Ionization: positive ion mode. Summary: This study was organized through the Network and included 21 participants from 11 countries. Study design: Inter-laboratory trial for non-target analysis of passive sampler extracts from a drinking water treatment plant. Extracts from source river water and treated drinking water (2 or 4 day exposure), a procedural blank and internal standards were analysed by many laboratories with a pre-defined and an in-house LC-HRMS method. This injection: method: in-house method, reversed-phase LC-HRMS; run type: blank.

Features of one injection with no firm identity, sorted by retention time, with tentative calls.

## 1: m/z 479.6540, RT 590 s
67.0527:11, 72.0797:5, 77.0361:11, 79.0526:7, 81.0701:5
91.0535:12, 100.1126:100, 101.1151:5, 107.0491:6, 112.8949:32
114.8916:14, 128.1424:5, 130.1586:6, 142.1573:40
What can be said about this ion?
Fragments with one fitting formula: 107.0491 C7H7O+, 100.1126 C6H14N+, 81.0701 C6H9+. No confident formula. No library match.

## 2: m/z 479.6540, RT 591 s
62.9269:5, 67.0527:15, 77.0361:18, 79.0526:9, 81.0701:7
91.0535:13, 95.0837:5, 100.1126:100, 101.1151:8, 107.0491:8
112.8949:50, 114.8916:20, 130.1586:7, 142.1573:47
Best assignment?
Fragments with one fitting formula: 107.0491 C7H7O+, 100.1126 C6H14N+, 81.0701 C6H9+. No confident formula. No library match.

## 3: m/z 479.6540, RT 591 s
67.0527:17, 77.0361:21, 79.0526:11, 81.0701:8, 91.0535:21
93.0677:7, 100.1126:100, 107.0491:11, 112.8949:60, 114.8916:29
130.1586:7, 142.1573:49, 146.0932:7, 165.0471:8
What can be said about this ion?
Fragments with one fitting formula: 107.0491 C7H7O+, 100.1126 C6H14N+, 81.0701 C6H9+. No confident formula. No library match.

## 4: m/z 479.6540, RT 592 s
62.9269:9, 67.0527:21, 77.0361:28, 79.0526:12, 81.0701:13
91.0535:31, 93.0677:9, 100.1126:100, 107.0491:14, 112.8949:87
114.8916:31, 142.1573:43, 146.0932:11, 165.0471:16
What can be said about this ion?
Fragments with one fitting formula: 107.0491 C7H7O+, 100.1126 C6H14N+, 81.0701 C6H9+. No confident formula. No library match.

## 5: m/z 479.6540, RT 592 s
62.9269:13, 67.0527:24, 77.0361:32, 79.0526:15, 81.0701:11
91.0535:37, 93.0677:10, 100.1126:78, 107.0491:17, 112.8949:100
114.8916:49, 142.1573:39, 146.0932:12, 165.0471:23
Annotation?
Fragments with one fitting formula: 107.0491 C7H7O+, 100.1126 C6H14N+, 81.0701 C6H9+. No confident formula. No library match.

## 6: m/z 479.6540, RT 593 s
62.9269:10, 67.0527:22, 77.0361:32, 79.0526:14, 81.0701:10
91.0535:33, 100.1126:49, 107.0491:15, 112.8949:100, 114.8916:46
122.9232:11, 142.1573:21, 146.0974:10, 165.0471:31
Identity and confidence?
Fragments with one fitting formula: 107.0491 C7H7O+, 100.1126 C6H14N+, 81.0701 C6H9+. No confident formula. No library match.

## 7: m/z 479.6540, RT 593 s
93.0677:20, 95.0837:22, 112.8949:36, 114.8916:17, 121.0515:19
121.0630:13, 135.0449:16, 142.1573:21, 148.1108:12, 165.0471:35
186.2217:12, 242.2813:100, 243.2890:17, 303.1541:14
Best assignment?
No confident formula. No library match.

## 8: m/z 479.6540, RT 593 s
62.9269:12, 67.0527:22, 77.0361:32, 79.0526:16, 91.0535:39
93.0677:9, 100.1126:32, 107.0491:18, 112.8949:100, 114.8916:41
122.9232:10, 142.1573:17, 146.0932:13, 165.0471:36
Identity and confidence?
Fragments with one fitting formula: 107.0491 C7H7O+, 100.1126 C6H14N+. No confident formula. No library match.

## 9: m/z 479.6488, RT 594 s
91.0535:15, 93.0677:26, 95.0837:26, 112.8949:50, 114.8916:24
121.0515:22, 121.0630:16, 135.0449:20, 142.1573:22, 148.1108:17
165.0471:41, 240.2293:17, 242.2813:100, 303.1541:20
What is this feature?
No confident formula. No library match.

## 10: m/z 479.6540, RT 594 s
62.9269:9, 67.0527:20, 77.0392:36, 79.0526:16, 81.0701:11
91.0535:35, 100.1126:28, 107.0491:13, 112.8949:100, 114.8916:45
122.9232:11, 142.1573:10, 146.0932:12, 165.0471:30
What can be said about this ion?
Fragments with one fitting formula: 107.0491 C7H7O+, 100.1126 C6H14N+, 81.0701 C6H9+. No confident formula. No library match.

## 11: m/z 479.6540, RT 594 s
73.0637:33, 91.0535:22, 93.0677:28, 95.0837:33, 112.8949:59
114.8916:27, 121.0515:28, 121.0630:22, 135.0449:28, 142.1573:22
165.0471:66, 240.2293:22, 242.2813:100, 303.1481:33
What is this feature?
No confident formula. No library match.

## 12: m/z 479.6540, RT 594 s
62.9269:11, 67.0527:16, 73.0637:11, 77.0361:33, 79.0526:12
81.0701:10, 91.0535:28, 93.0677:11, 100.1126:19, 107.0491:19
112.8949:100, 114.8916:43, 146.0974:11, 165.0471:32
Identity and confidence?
Fragments with one fitting formula: 107.0491 C7H7O+, 100.1126 C6H14N+, 81.0701 C6H9+. No confident formula. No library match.

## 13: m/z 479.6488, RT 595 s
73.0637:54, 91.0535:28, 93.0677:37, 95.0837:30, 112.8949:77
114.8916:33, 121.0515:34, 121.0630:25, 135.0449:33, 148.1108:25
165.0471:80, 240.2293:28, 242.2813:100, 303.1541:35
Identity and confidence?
No confident formula. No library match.

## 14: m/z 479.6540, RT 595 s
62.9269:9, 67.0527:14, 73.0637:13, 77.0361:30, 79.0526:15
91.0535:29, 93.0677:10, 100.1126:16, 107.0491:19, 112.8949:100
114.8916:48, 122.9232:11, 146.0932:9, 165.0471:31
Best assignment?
Fragments with one fitting formula: 107.0491 C7H7O+, 100.1126 C6H14N+. No confident formula. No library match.

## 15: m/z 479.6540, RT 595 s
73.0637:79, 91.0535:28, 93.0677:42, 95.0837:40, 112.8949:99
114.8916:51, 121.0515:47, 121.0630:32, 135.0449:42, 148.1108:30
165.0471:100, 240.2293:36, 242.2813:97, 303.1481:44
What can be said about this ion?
No confident formula. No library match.
